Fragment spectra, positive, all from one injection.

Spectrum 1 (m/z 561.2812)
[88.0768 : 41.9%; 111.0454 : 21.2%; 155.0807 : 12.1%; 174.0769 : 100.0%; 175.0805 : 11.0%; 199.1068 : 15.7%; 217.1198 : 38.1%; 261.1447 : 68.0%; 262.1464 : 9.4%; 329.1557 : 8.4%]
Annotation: By mass alone: 111.0454 C6H7O2+, 88.0768 C4H10NO+. Retention time: 3.4 min.

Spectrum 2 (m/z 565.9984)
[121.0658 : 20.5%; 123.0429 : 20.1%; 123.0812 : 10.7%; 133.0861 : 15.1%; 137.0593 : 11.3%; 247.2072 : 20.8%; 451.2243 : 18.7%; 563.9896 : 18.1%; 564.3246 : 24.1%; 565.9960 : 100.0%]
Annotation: By mass alone: 123.0812 C8H11O+, 121.0658 C8H9O+. Retention time: 6.9 min.

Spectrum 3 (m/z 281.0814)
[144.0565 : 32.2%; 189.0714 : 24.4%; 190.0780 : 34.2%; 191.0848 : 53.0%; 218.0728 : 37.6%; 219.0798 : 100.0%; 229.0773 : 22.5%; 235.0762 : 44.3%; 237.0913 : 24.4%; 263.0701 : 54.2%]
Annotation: Mass differences fit CO2 to 237.0913, CH2O2 to 235.0762. The ion is C17H13O4+. Another ion of the same compound would help confirm this. Retention time: 3.5 min.

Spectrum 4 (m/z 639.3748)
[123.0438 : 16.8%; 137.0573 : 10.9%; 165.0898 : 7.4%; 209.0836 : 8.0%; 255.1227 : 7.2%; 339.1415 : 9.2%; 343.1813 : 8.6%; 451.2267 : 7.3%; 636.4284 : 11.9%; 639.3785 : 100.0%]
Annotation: No confident match or formula. Retention time: 6.8 min.

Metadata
Source: Ceratotherium simum simum
MS platform: maXis
Preparation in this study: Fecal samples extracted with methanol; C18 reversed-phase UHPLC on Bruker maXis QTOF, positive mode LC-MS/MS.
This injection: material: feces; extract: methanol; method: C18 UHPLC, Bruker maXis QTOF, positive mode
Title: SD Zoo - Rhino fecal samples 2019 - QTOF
